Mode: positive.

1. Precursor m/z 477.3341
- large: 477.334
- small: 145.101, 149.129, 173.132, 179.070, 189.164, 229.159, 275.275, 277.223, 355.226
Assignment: Ion formula probably C30H46NaO3+. A better scan would help confirm this. RT = 7.4 min

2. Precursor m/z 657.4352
- large: 267.122 [C14H19O5+], 323.185 [C18H27O5+]
- small: 163.111 [C11H15O+], 219.172, 268.127, 324.191, 415.176 [C23H27O7+], 471.238 [C27H35O7+ loss of C12H26O], 490.197, 527.297 [C31H43O7+ loss of C8H18O]
Assignment: [M+H]+ of C39H60O8; best candidate, uncertain: CC(C)(C)c1cc(CCC(=O)OCC(CO)(CO)COC(=O)CCc2cc(C(C)(C)C)c(O)c(C(C)(C)C)c2)cc(C(C)(C)C)c1O. Class: Benzene and substituted derivatives. (p = 0.64). RT = 7.5 min.
Candidates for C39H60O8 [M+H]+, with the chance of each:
CC(C)(C)c1cc(CCC(=O)OCC(CO)(CO)COC(=O)CCc2cc(C(C)(C)C)c(O)c(C(C)(C)C)c2)cc(C(C)(C)C)c1O 64%
CC(C)(C)c1cc(CCC(=O)OCC(C)(COC(=O)CCc2cc(C(C)(C)C)c(O)c(C(C)(C)C)c2)C(O)O)cc(C(C)(C)C)c1O 7%
none of these 29%

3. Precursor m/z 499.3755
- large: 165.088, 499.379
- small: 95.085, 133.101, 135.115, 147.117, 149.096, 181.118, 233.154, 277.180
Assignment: Ion formula probably C32H51O4+. RT = 7.5 min

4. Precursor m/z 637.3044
- large: 337.022 [C11H15O8P2+], 393.085 [C15H23O8P2+], 525.179 [C25H35O8P2+ loss of C8H16], 552.270, 581.242 [C29H43O8P2+ loss of C4H8], 582.246, 635.285
- small: 147.117 [C11H15+], 239.048, 637.312 [C33H51O8P2+ (precursor)]
Assignment: Ion formula probably C33H51O8P2+. (p = 0.58). RT = 7.6 min.
Candidates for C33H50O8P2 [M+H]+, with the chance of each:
CC(C)(C)c1ccc(OP2(=O)OCC3(CO2)COP(=O)(Oc2ccc(C(C)(C)C)cc2C(C)(C)C)OC3)c(C(C)(C)C)c1 47%
none of these 53%

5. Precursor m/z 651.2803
- large: 651.281 [C37H39N4O7+ (precursor)]
- small: 460.225, 533.253, 575.266 [C35H35N4O4+ loss of C2H4O3], 591.260 [C35H35N4O5+ loss of C2H4O2], 592.262, 593.274 [C35H37N4O5+ loss of C2H2O2], 594.279, 595.282, 635.285
Assignment: Ion formula probably C37H39N4O7+. A better scan would help confirm this. (p = 0.79). RT = 7.6 min

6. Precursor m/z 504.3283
- large: 236.129 [C13H18NO3+], 254.140 [C13H20NO4+], 444.309 [C25H43NNaO4+ loss of C2H4O2], 504.328 [C27H47NNaO6+ (precursor)]
- small: 163.112 [C11H15O+], 190.122 [C12H16NO+], 208.133 [C12H18NO2+], 332.181 [C17H27NNaO4+ loss of C10H20O2], 392.204 [C19H31NNaO6+ loss of C8H16], 445.310
Assignment: Ion formula probably C27H47NNaO6+. (p = 0.61). RT = 7.6 min

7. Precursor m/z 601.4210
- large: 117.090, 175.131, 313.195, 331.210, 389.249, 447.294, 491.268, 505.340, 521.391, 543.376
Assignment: Ion formula probably C40H57O4+. A better scan would help confirm this. Some main peaks are unassigned, so the spectrum may be mixed. RT = 7.7 min

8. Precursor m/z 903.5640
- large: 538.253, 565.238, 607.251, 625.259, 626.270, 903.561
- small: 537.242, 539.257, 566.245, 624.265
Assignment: Ion formula probably C55H75N4O7+. A better scan would help confirm this. RT = 7.7 min

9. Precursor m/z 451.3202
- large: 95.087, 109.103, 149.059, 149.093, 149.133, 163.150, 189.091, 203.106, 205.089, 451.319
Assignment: Ion formula probably C30H43O3+. RT = 7.7 min

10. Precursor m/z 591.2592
- large: 531.239 [C33H31N4O3+ loss of C2H4O2], 532.243, 591.260 [C35H35N4O5+ (precursor)]
- small: 533.250
Assignment: Ion formula probably C35H35N4O5+. A better scan would help confirm this. (p = 0.80). RT = 7.8 min

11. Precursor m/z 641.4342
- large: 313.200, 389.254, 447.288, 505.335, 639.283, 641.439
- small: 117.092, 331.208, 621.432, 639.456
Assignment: By mass alone: 117.092 C6H13O2+. RT = 7.9 min

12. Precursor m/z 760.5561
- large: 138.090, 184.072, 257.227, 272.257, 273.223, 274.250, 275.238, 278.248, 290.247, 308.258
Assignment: Unassigned. RT = 7.9 min

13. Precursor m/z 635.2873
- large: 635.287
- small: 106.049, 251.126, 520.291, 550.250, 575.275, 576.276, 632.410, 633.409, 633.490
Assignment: Ion formula probably C37H39N4O6+. A better scan would help confirm this. RT = 7.9 min

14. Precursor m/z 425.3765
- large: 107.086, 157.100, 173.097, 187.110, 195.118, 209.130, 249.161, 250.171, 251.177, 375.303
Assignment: The ion is C30H49O+. A better scan would help confirm this. RT = 8.0 min

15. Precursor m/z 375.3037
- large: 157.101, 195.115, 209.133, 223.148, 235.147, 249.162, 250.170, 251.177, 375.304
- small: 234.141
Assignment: Ion formula probably C28H39+. A better scan would help confirm this. RT = 8.0 min

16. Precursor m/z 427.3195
- large: 109.101 [C8H13+], 121.102, 135.117 [C10H15+], 147.116 [C11H15+], 189.161, 203.179 [C15H23+], 249.161, 250.171 [C19H22+•], 251.178 [C19H23+ loss of C9H20O3], 375.297
Assignment: The ion is C28H43O3+. A better scan would help confirm this. (p = 0.94). RT = 8.0 min

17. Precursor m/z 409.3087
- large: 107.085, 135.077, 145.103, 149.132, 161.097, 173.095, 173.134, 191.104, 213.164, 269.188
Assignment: Ion formula probably C28H41O2+. A better scan would help confirm this. RT = 8.0 min

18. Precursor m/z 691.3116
- large: 613.280 [C38H37N4O4+ loss of C2H6O3], 641.274 [C39H37N4O5+ loss of CH6O2], 673.303 [C40H41N4O6+ loss of H2O], 674.307, 691.310 [C40H43N4O7+ (precursor)]
- small: 95.085 [C7H11+], 315.059 [C15H11N2O6+], 473.233, 614.278 [C39H38N2O5+•], 642.277
Assignment: Ion formula probably C40H43N4O7+. (p = 0.89). RT = 8.0 min

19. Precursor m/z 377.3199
- large: 157.101 [C12H13+], 159.116, 377.321 [C28H41+ (precursor)]
- small: 107.085 [C8H11+], 142.079, 149.133 [C11H17+], 158.102, 171.119, 197.133 [C15H17+ loss of C13H24], 252.188
Assignment: The ion is C28H41+. A better scan would help confirm this. (p = 0.90). RT = 8.0 min

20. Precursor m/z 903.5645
- large: 537.246 [C29H35N3O7+•], 538.253 [C29H36N3O7+], 565.249, 566.245, 625.264 [C35H37N4O7+], 626.271 [C35H38N4O7+•], 903.561 [C55H75N4O7+ (precursor)]
- small: 503.241, 539.261 [C29H37N3O7+•], 607.249
Assignment: Ion formula probably C55H75N4O7+. This ion alone may not settle the call. (p = 0.58). RT = 8.1 min

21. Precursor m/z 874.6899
- large: 377.320 [C28H41+]
- small: 175.109, 191.102, 378.323, 379.326, 393.311, 395.331 [C28H43O+], 441.371 [C30H49O2+], 442.370, 451.318
Assignment: Ion formula probably C56H92NO6+. RT = 8.1 min

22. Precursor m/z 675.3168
- large: 675.317 [C40H43N4O6+ (precursor)]
- small: 247.133 [C15H19O3+], 265.143 [C15H21O4+], 293.137, 311.150, 505.274 [C35H37O3+ loss of C5H6N4O3], 593.275 [C35H37N4O5+ loss of C5H6O], 615.293 [C38H39N4O4+ loss of C2H4O2], 617.404, 618.411
Assignment: Ion formula probably C40H43N4O6+. A better scan would help confirm this. (p = 0.70). RT = 8.2 min

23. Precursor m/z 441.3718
- large: 287.235 [C20H31O+ loss of C10H18O], 441.372 [C30H49O2+ (precursor)]
- small: 109.101 [C8H13+], 135.116 [C10H15+], 149.096 [C10H13O+], 177.163 [C13H21+], 189.164 [C14H21+], 191.179 [C14H23+], 233.189 [C16H25O+], 235.171
Assignment: Likely 11-oxo-alpha-amyrin, CC1CCC2(C)CCC3(C)C(=CC(=O)C4C5(C)CCC(O)C(C)(C)C5CCC43C)C2C1C (C30H48O2, [M+H]+). Class: Prenol lipids. (p = 0.71). RT = 8.2 min.
Candidates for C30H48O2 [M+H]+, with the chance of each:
11-oxo-alpha-amyrin, CC1CCC2(C)CCC3(C)C(=CC(=O)C4C5(C)CCC(O)C(C)(C)C5CCC43C)C2C1C 71%
11-oxo-beta-amyrin, CC1(C)CCC2(C)CCC3(C)C(=CC(=O)C4C5(C)CCC(O)C(C)(C)C5CCC43C)C2C1 16%
none of these 13%

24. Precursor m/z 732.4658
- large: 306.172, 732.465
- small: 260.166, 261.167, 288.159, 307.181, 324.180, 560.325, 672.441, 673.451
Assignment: No confident match or formula. RT = 8.2 min

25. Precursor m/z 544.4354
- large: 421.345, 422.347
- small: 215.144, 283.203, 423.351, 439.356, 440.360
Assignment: Ion C34H58NO4+, likely [M+NH4]+ of C34H54O4; structure open. Some main peaks are unassigned, so the spectrum may be mixed. RT = 8.3 min

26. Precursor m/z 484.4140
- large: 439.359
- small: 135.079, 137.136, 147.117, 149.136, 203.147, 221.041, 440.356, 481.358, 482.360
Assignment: Ion formula probably C32H54NO2+. RT = 8.3 min

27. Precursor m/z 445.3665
- large: 107.086 [C8H11+], 133.102, 135.116 [C10H15+], 147.117 [C11H15+], 159.116 [C12H15+], 175.112 [C12H15O+], 191.180 [C14H23+], 287.199 [C19H27O2+ loss of C10H22O], 411.359, 427.357 [C29H47O2+ loss of H2O]
Assignment: Ion C29H49O3+, likely [M+H]+ of C29H48O3; structure open. (p = 0.77). RT = 8.3 min

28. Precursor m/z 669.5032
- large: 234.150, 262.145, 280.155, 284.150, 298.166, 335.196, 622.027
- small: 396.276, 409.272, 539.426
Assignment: No annotation. RT = 8.3 min

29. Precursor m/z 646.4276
- large: 280.153 [C15H22NO4+], 586.406 [C33H57NNaO6+ loss of C2H4O2], 646.427
- small: 216.137 [C14H18NO+], 234.148 [C14H20NO2+], 262.142 [C13H21NNaO3+], 474.281 [C25H41NNaO6+ loss of C10H20O2], 526.386, 534.304 [C27H45NNaO8+ loss of C8H16], 587.411
Assignment: Ion formula probably C35H61NNaO8+. (p = 0.69). RT = 8.3 min

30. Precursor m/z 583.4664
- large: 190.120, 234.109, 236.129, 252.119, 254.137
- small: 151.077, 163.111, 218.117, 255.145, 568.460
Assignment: No confident match or formula. RT = 8.3 min

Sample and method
Organism or sample type: Atta texana
MS platform: maXis
Setting: fungus garden layer B
Method: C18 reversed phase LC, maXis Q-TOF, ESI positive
Extract: dichloromethane-methanol (2:1)
Material: fungus garden
Project: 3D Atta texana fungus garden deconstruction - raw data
